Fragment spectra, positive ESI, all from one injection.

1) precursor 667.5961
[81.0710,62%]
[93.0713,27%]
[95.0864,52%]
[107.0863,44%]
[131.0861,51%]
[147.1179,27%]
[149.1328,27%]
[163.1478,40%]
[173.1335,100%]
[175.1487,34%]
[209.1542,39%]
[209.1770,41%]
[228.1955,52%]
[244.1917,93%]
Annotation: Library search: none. Tentative formulas, best first: C40H79N2O5+ (score 0.38, explains 96%). Low-mass fragments fit 173.1335 C13H17+, 149.1328 C11H17+, 147.1179 C11H15+, 131.0861 C10H11+, 107.0863 C8H11+, 95.0864 C7H11+, 93.0713 C7H9+, 81.0710 C6H9+. tR 8.9 min.

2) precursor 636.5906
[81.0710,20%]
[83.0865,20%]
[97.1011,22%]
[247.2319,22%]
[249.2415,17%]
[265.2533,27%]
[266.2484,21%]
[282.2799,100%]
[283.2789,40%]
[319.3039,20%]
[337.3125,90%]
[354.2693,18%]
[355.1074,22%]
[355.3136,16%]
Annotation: Best ion formula, uncertain: C40H78NO4+. Confidence 0.74. tR 8.9 min.
Assigned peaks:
  81.0710: C6H9+
  83.0865: C6H11+
  97.1011: C7H13+
  265.2533: C18H33O+
  266.2484: C17H32NO+
  282.2799: C18H36NO+
  337.3125: C22H41O2+

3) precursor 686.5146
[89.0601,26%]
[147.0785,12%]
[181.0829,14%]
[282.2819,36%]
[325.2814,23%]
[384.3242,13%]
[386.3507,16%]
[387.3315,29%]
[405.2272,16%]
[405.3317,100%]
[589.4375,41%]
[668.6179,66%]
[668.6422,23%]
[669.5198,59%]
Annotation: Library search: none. No confident formula. Low-mass fragments fit 89.0601 C4H9O2+. Often a marker: 89.0601 (polyethylene glycol unit); isomers are possible. tR 8.9 min.

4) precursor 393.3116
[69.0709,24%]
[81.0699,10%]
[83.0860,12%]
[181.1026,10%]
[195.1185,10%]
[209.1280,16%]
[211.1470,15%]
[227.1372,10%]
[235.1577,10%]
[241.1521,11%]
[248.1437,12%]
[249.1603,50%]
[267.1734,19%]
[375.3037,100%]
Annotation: Best ion formula, uncertain: C28H41O+. This scan alone may not settle the call. Confidence 0.65. tR 8.9 min.
Assigned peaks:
  69.0709: C5H9+
  81.0699: C6H9+
  83.0860: C6H11+
  181.1026: C14H13+
  195.1185: C15H15+
  211.1470: C16H19+
  267.1734: C19H23O+
  375.3037: C28H39+ (loss of H2O)

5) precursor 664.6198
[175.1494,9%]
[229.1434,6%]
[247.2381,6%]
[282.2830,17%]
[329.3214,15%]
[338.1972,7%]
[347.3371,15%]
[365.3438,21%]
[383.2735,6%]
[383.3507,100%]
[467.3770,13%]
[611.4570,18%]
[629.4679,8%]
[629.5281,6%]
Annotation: Best ion formula, uncertain: C42H82NO4+. This scan alone may not settle the call. Confidence 0.81. tR 8.9 min.
Assigned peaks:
  175.1494: C13H19+
  229.1434: C12H21O4+
  329.3214: C24H41+
  365.3438: C24H45O2+
  383.3507: C24H47O3+

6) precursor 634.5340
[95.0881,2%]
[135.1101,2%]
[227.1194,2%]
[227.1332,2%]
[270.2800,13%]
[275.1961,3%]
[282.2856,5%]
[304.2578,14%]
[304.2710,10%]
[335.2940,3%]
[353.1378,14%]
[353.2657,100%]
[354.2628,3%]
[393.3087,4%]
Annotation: Best ion formula, uncertain: C37H73NNaO5+. Another ion of the same compound would help confirm this. Confidence 0.74. tR 8.9 min.
Assigned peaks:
  270.2800: C17H36NO+
  353.2657: C19H38NaO4+

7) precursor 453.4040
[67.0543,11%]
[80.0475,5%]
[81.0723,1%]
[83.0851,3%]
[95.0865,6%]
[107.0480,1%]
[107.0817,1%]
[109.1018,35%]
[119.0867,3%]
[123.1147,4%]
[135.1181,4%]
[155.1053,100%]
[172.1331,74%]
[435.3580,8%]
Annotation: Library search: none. No confident formula. Low-mass fragments fit 109.1018 C8H13+, 95.0865 C7H11+, 67.0543 C5H7+. tR 9.0 min.

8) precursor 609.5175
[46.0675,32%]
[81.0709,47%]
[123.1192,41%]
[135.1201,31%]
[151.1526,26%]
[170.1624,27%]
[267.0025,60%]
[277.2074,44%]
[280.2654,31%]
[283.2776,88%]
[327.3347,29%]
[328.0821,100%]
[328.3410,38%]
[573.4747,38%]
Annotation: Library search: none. No confident formula. Low-mass fragments fit 81.0709 C6H9+. tR 9.0 min.

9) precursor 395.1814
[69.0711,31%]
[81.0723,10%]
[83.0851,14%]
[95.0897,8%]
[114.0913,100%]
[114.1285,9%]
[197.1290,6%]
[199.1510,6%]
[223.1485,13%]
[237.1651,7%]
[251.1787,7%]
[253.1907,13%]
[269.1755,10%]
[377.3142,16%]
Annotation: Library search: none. Tentative formulas, best first: C19H27N2O7+ (score 0.28, explains 72%). Low-mass fragments fit 114.1285 C7H16N+, 83.0851 C6H11+, 69.0711 C5H9+. tR 9.0 min.

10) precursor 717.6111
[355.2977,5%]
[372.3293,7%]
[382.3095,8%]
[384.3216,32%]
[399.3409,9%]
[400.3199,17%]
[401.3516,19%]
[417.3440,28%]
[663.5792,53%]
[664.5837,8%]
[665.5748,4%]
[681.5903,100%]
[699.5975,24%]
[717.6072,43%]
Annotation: C44H81N2O5+; most likely C44H80N2O5 as [M+H]+. No structure assigned. Confidence 0.72. tR 9.0 min.
Assigned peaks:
  372.3293: C25H42NO+
  382.3095: C26H40NO+
  400.3199: C26H42NO2+
  401.3516: C26H45N2O+
  663.5792: C44H75N2O2+ (loss of 3 H2O)
  681.5903: C44H77N2O3+ (loss of 2 H2O)
  717.6072: C44H81N2O5+ (precursor)

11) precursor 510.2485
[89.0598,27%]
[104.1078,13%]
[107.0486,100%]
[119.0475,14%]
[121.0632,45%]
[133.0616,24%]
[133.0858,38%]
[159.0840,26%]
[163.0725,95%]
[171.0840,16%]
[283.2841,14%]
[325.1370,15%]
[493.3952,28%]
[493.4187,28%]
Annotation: Ion formula C29H36NO7+; adduct and structure open. Another ion of the same compound would help confirm this. tR 9.0 min.

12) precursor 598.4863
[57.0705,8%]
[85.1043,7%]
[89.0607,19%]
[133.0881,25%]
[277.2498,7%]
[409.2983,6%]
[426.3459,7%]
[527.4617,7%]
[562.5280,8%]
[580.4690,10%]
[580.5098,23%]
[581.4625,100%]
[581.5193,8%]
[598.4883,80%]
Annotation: Ion formula C31H68NO9+; adduct and structure open. This scan alone may not settle the call. Confidence 0.93. tR 9.0 min.
Assigned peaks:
  57.0705: C4H9+
  581.4625: C31H65O9+ (loss of NH3)
  598.4883: C31H68NO9+ (precursor)

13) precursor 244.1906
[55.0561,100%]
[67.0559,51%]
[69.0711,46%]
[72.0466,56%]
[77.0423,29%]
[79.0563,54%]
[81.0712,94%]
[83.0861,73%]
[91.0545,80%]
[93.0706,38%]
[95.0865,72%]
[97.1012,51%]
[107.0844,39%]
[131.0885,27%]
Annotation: C13H26NO3+; most likely C13H25NO3 as [M+H]+. No structure assigned. Confidence 0.87. tR 9.0 min.
Assigned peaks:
  69.0711: C5H9+
  81.0712: C6H9+
  83.0861: C6H11+
  91.0545: C7H7+
  93.0706: C7H9+
  95.0865: C7H11+
  97.1012: C7H13+
  107.0844: C8H11+

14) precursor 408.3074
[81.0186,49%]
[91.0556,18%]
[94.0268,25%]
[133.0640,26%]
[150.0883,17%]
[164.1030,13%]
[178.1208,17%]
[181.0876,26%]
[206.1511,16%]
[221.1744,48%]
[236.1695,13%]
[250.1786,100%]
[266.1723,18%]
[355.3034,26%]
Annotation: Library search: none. Tentative formulas, best first: C24H42NO4+ (score 0.29, explains 75%). Low-mass fragments fit 91.0556 C7H7+. Often a marker: 91.0556 (benzyl or tropylium); isomers are possible. tR 9.0 min.

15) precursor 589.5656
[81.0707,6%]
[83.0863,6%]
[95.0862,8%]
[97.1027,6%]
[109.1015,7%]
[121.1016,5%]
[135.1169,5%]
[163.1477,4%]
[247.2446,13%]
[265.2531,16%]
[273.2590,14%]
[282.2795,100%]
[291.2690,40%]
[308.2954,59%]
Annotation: C38H73N2O2+; most likely C38H72N2O2 as [M+H]+. No structure assigned. Confidence 0.71. tR 9.0 min.
Assigned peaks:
  81.0707: C6H9+
  83.0863: C6H11+
  95.0862: C7H11+
  109.1015: C8H13+
  121.1016: C9H13+
  135.1169: C10H15+
  163.1477: C12H19+
  265.2531: C18H33O+
  273.2590: C20H33+
  282.2795: C18H36NO+
  291.2690: C20H35O+
  308.2954: C20H38NO+

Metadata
Acquired on: TripleTOF 5600
Run details: method: positive mode, TripleTOF 5600; run type: pooled QC
Project: Nitrogen deposition soil samples
